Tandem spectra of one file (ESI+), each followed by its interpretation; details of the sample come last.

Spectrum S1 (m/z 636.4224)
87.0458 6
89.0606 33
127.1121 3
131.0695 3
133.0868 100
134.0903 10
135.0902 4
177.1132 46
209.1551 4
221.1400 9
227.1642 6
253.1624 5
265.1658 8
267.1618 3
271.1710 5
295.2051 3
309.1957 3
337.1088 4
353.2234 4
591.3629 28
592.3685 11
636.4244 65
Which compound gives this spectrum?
Precursor loses C2H7N to 591.3629. Fragments with one fitting formula: 89.0606 C4H9O2+, 87.0458 C4H7O2+. Commonly read as 89.0606 (polyethylene glycol unit), though other structures fit. Retention 204 s.

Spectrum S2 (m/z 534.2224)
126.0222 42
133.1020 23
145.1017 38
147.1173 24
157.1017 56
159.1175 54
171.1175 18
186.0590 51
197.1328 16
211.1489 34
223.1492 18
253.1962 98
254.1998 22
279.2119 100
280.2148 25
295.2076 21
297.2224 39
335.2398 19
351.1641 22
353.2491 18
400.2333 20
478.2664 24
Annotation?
Candidate ion formulas, none certain: C20H40NO13S+ (score 0.14, explains 96%). Retention 206 s.

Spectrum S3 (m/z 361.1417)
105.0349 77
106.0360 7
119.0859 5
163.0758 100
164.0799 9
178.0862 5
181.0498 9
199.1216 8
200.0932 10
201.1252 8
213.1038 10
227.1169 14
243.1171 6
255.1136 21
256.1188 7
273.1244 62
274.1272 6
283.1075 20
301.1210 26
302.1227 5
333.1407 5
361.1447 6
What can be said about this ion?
Likely formula C18H20N2O6 ([M+H]+, ion C18H21N2O6+). A better scan would help confirm this. Retention 190 s.
Peak assignments: 105.0349 C7H5O+ | 119.0859 C9H11+ | 163.0758 C10H11O2+ | 178.0862 C10H12NO2+ | 181.0498 C9H9O4+ | 199.1216 C13H15N2+ | 200.0932 C9H14NO4+ | 213.1038 C13H13N2O+ | 227.1169 C14H15N2O+ | 255.1136 C15H15N2O2+ | 273.1244 C15H17N2O3+ loss of C3H4O3 | 283.1075 C16H15N2O3+ loss of C2H6O3 | 301.1210 C16H17N2O4+ loss of C2H4O2 | 333.1407 C17H21N2O5+ loss of CO
Chance of each structure for C18H20N2O6 [M+H]+: CC1=C(CCC(=O)O)C(=Cc2[nH]c(C=O)c(C)c2CCC(=O)O)NC1=O (in silico) (7%) | Cc1c(-c2[nH]c(C=O)c(CCC(=O)O)c2C)[nH]c(C=O)c1CCC(=O)O (in silico) (3%) | Cc1c(C=O)[nH]c(-c2[nH]c(C=O)c(C)c2CCC(=O)O)c1CCC(=O)O (in silico) (3%) | none of these (87%)

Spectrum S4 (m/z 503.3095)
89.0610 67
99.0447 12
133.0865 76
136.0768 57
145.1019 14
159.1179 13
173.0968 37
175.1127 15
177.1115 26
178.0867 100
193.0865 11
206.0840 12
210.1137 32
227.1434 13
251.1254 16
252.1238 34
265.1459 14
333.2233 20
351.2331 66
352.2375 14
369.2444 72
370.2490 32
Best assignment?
Best ion formula, uncertain: C22H47O12+. A better scan would help confirm this. Retention 195 s.
Peak assignments: 89.0610 C4H9O2+ | 99.0447 C5H7O2+ | 133.0865 C6H13O3+ | 145.1019 C11H13+ | 159.1179 C12H15+ | 173.0968 C12H13O+ | 175.1127 C12H15O+ | 177.1115 C8H17O4+ | 193.0865 C11H13O3+ | 227.1434 C16H19O+ | 251.1254 C14H19O4+ | 265.1459 C15H21O4+ | 351.2331 C17H35O7+ | 369.2444 C17H37O8+

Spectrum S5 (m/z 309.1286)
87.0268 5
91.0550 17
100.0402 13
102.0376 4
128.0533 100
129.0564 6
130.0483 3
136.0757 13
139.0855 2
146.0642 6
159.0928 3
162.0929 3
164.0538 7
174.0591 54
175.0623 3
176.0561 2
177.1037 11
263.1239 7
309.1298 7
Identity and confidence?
Likely benzylpenilloic acid, CC1(C)SC(CNC(=O)Cc2ccccc2)NC1C(=O)O (C15H20N2O3S, [M+H]+). Retention 200 s.
Peak assignments: 87.0268 C4H7S+ | 91.0550 C7H7+ benzyl/tropylium | 100.0402 C4H6NO2+ | 128.0533 C6H10NS+ | 136.0757 C8H10NO+ (piece *NC(=O)Cc1ccccc1) | 146.0642 C6H12NOS+ | 164.0538 C9H10NS+ | 174.0591 C7H12NO2S+ (piece *CC1NC(C(=O)O)C(C)(C)S1) | 263.1239 C14H19N2OS+ loss of CH2O2 | 309.1298 C15H21N2O3S+ precursor
Chance of each structure for C15H20N2O3S [M+H]+: benzylpenilloic acid, CC1(C)SC(CNC(=O)Cc2ccccc2)NC1C(=O)O (78%) | none of these (22%)

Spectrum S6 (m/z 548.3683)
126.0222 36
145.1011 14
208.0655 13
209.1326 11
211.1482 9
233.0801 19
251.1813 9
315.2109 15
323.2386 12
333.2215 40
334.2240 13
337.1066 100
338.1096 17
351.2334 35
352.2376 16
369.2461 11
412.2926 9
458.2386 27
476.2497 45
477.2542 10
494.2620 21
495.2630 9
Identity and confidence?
Best ion formula, uncertain: C24H54NO12+. A better scan would help confirm this. Some main peaks are unassigned, so the spectrum may be mixed. Retention 195 s.

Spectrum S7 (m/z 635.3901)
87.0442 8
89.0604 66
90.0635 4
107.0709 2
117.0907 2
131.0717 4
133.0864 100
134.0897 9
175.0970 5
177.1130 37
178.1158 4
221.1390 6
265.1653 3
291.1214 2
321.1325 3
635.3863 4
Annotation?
Likely HO-PEG14-OH, OCCOCCOCCOCCOCCOCCOCCOCCOCCOCCOCCOCCOCCOCCO (C28H58O15, [M+H]+). Retention 208 s.
Peak assignments: 87.0442 C4H7O2+ | 89.0604 C4H9O2+ (piece *CCOCCO) | 133.0864 C6H13O3+ (piece *CCOCCOCCO) | 175.0970 C8H15O4+ | 177.1130 C8H17O4+ (piece *CCOCCOCCOCCO) | 221.1390 C10H21O5+ (piece *CCOCCOCCOCCOCCO) | 635.3863 C28H59O15+ precursor
Chance of each structure for C28H58O15 [M+H]+: HO-PEG14-OH, OCCOCCOCCOCCOCCOCCOCCOCCOCCOCCOCCOCCOCCOCCO (81%) | none of these (19%)

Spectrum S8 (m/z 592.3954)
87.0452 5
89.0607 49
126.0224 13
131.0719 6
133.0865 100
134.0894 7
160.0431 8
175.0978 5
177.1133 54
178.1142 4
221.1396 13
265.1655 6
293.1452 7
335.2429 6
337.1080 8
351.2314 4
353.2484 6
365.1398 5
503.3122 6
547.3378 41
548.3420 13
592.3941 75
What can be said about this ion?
Best ion formula, uncertain: C26H58NO13+. Likely class: Organooxygen compounds. A better scan would help confirm this. Retention 198 s.
Peak assignments: 87.0452 C4H7O2+ | 89.0607 C4H9O2+ | 131.0719 C6H11O3+ | 133.0865 C6H13O3+ | 175.0978 C8H15O4+ | 177.1133 C8H17O4+ | 221.1396 C10H21O5+ | 265.1655 C12H25O6+ | 547.3378 C24H51O13+ loss of C2H7N | 592.3941 C26H58NO13+ precursor
Chance of each structure for C26H54O13 [M+NH4]+: CCOCCOCCOCCOCCOCCOCCOCCOCCOCCOCCOCCOCCO (27%) | OCCOCCOCCOCCOCCOCCCCOCCOCCOCCOCCOCCOCCO (3%) | none of these (70%)

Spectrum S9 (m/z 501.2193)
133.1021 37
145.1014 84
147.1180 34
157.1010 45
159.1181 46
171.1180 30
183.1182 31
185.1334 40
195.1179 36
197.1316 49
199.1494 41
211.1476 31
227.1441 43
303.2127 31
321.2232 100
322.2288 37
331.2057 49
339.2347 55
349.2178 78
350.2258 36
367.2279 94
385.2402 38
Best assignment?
Unassigned. Retention 214 s.

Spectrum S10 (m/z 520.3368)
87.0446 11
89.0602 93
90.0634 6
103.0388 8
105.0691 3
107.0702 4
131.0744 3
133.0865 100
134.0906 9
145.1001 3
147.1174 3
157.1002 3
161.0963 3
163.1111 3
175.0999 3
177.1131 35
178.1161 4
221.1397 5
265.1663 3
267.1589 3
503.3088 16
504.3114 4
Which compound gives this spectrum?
Likely undecaethylene glycol, OCCOCCOCCOCCOCCOCCOCCOCCOCCOCCOCCO (C22H46O12, [M+NH4]+). Retention 194 s.
Peak assignments: 87.0446 C4H7O2+ | 89.0602 C4H9O2+ (piece *CCOCCO) | 103.0388 C4H7O3+ | 107.0702 C4H11O3+ (piece *OCCOCCO) | 133.0865 C6H13O3+ (piece *CCOCCOCCO) | 177.1131 C8H17O4+ (piece *CCOCCOCCOCCO) | 221.1397 C10H21O5+ (piece *CCOCCOCCOCCOCCO) | 503.3088 C22H47O12+ loss of NH3
Chance of each structure for C22H46O12 [M+NH4]+: undecaethylene glycol, OCCOCCOCCOCCOCCOCCOCCOCCOCCOCCOCCO (83%) | none of these (17%)

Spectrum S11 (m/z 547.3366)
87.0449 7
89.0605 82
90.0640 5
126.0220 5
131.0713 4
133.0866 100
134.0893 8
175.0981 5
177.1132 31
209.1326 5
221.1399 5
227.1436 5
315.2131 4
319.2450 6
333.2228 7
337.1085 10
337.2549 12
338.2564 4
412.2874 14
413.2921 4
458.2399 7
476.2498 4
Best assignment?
Likely dodecaethylene glycol, OCCOCCOCCOCCOCCOCCOCCOCCOCCOCCOCCOCCO (C24H50O13, [M+H]+). Retention 198 s.
Peak assignments: 87.0449 C4H7O2+ | 89.0605 C4H9O2+ (piece *CCOCCO) | 133.0866 C6H13O3+ (piece *CCOCCOCCO) | 175.0981 C8H15O4+ | 177.1132 C8H17O4+ (piece *CCOCCOCCOCCO) | 209.1326 C16H17+ | 221.1399 C10H21O5+ (piece *CCOCCOCCOCCOCCO) | 227.1436 C16H19O+ | 319.2450 C17H35O5+ | 337.2549 C17H37O6+
Chance of each structure for C24H50O13 [M+H]+: dodecaethylene glycol, OCCOCCOCCOCCOCCOCCOCCOCCOCCOCCOCCOCCO (74%) | none of these (26%)

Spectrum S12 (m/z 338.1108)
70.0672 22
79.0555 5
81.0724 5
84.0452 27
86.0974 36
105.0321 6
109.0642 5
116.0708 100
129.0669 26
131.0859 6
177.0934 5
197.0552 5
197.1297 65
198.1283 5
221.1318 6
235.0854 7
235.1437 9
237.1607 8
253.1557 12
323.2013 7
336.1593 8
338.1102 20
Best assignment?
Fragments with one fitting formula: 116.0708 C5H10NO2+, 86.0974 C5H12N+, 84.0452 C4H6NO+. Commonly read as 86.0974 (leucine or isoleucine immonium), 84.0452 (glutamate or glutamine fragment), though other structures fit. Retention 184 s.

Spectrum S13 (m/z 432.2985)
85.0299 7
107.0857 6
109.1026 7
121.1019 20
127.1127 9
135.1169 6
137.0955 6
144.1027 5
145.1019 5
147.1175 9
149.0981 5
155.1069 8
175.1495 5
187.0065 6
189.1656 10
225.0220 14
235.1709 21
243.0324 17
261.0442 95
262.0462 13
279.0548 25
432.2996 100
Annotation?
Fragments with one fitting formula: 121.1019 C9H13+, 109.1026 C8H13+, 85.0299 C4H5O2+. Retention 211 s.

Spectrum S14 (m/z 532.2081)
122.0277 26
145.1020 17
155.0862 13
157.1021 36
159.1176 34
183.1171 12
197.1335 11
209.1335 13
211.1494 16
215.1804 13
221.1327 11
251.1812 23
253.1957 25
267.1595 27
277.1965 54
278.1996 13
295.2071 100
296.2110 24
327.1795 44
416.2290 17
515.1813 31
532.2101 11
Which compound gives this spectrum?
Best ion formula, uncertain: C24H38NO8S2+. Retention 204 s.
Peak assignments: 122.0277 C3H8NO2S+ | 145.1020 C11H13+ | 155.0862 C12H11+ | 157.1021 C12H13+ | 159.1176 C12H15+ | 183.1171 C14H15+ | 221.1327 C17H17+ | 515.1813 C24H35O8S2+ loss of NH3

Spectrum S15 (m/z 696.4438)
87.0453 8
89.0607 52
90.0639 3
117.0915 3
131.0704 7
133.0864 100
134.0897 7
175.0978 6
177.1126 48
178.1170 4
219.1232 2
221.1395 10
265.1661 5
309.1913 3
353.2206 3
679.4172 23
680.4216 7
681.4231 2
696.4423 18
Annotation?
Likely HO-PEG15-OH, OCCOCCOCCOCCOCCOCCOCCOCCOCCOCCOCCOCCOCCOCCOCCO (C30H62O16, [M+NH4]+). A better scan would help confirm this. Retention 212 s.
Peak assignments: 87.0453 C4H7O2+ | 89.0607 C4H9O2+ (piece *CCOCCO) | 131.0704 C6H11O3+ | 133.0864 C6H13O3+ (piece *CCOCCOCCO) | 175.0978 C8H15O4+ | 177.1126 C8H17O4+ (piece *CCOCCOCCOCCO) | 221.1395 C10H21O5+ (piece *CCOCCOCCOCCOCCO) | 265.1661 C12H25O6+ (piece *CCOCCOCCOCCOCCOCCO) | 679.4172 C30H63O16+ loss of NH3 | 696.4423 C30H66NO16+ precursor
Chance of each structure for C30H62O16 [M+NH4]+: HO-PEG15-OH, OCCOCCOCCOCCOCCOCCOCCOCCOCCOCCOCCOCCOCCOCCOCCO (71%) | none of these (29%)

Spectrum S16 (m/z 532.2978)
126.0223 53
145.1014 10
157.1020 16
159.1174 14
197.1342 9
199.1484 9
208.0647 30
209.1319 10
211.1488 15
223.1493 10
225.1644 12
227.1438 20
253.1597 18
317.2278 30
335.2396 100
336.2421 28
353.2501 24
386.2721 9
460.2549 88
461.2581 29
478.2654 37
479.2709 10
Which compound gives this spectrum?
Best ion formula, uncertain: C26H46NO8S+. Retention 214 s.
Peak assignments: 126.0223 C2H8NO3S+ | 145.1014 C11H13+ | 157.1020 C12H13+ | 159.1174 C12H15+ | 199.1484 C15H19+ | 208.0647 C7H14NO4S+ | 209.1319 C16H17+ | 460.2549 C26H38NO4S+ loss of H8O4 | 478.2654 C26H40NO5S+ loss of 3 H2O

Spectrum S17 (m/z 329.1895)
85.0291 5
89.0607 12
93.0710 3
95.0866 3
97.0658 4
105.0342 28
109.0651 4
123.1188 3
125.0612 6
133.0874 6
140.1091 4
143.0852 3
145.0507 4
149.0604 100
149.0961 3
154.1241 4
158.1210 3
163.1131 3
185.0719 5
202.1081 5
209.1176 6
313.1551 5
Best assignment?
Fragments with one fitting formula: 125.0612 C7H9O2+, 89.0607 C4H9O2+. Candidate ion formulas, none certain: C16H29N2O3S+ (score 0.25, explains 89%). Retention 208 s.

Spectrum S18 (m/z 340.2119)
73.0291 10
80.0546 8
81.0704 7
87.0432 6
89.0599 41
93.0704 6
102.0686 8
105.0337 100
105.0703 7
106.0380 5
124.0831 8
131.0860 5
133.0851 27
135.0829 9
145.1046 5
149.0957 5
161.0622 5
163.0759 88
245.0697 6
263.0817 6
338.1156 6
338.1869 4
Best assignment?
Candidate ion formulas, none certain: C18H30NO5+ (score 0.65, explains 72%). Under C18H30NO5+: main product ions: 163.0759 C10H11O2+, 149.0957 C10H13O+, 131.0860 C10H11+, 105.0703 C8H9+, 105.0337 C7H5O+, 93.0704 C7H9+, 87.0432 C4H7O2+, 81.0704 C6H9+, 73.0291 C3H5O2+. Retention 213 s.

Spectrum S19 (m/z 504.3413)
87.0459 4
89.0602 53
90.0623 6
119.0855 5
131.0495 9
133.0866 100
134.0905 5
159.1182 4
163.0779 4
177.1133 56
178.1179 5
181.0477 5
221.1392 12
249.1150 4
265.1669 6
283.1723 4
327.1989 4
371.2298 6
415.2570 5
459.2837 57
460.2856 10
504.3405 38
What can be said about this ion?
Tentatively CCOCCOCCOCCOCCOCCOCCOCCOCCOCCOCCO (C22H46O11, [M+NH4]+). Retention 187 s.
Peak assignments: 89.0602 C4H9O2+ | 119.0855 C9H11+ | 131.0495 C9H7O+ | 133.0866 C6H13O3+ | 159.1182 C12H15+ | 177.1133 C8H17O4+ | 181.0477 C9H9O4+ | 221.1392 C10H21O5+ | 459.2837 C20H43O11+ loss of C2H7N | 504.3405 C22H50NO11+ precursor
Chance of each structure for C22H46O11 [M+NH4]+: CCOCCOCCOCCOCCOCCOCCOCCOCCOCCOCCO (61%) | OCCOCCOCCOCCOCCCCOCCOCCOCCOCCOCCO (3%) | none of these (36%)

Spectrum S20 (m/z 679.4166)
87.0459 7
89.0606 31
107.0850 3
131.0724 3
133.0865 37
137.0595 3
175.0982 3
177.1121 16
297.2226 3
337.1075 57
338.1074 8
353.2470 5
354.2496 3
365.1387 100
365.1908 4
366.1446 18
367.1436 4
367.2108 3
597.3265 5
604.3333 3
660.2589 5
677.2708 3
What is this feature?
Best ion formula, uncertain: C30H63O16+. A better scan would help confirm this. Retention 213 s.

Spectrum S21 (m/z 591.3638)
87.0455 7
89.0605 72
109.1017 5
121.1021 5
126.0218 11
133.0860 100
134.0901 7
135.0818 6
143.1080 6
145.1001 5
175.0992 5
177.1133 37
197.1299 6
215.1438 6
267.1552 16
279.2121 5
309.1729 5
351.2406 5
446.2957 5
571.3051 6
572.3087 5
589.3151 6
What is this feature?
Likely HO-PEG13-OH, OCCOCCOCCOCCOCCOCCOCCOCCOCCOCCOCCOCCOCCO (C26H54O14, [M+H]+). A better scan would help confirm this. Retention 205 s.
Peak assignments: 87.0455 C4H7O2+ | 89.0605 C4H9O2+ (piece *CCOCCO) | 109.1017 C8H13+ | 121.1021 C9H13+ | 133.0860 C6H13O3+ (piece *CCOCCOCCO) | 135.0818 C9H11O+ | 143.1080 C8H15O2+ | 145.1001 C11H13+ | 177.1133 C8H17O4+ (piece *CCOCCOCCOCCO) | 197.1299 C15H17+ | 215.1438 C15H19O+ | 279.2121 C21H27+ | 309.1729 C17H25O5+ | 351.2406 C17H35O7+
Chance of each structure for C26H54O14 [M+H]+: HO-PEG13-OH, OCCOCCOCCOCCOCCOCCOCCOCCOCCOCCOCCOCCOCCO (78%) | none of these (22%)

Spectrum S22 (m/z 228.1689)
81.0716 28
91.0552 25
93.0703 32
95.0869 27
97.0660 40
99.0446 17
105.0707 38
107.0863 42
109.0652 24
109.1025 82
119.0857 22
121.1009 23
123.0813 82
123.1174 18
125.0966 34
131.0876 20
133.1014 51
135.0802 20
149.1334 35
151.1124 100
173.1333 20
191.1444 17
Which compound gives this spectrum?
Likely formula C13H22O3 ([M+H]+, ion C13H23O3+). The selected precursor is its M+1 isotope peak. Retention 205 s.

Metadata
Organism or sample type: Homo sapiens
Instrument: maXis
Preparation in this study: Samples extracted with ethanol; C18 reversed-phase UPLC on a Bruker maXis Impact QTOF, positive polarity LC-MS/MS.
Material: feces
Method: C18 RP-UPLC maXis Impact positive mode
Clinical group: healthy late preterm infant
Tags: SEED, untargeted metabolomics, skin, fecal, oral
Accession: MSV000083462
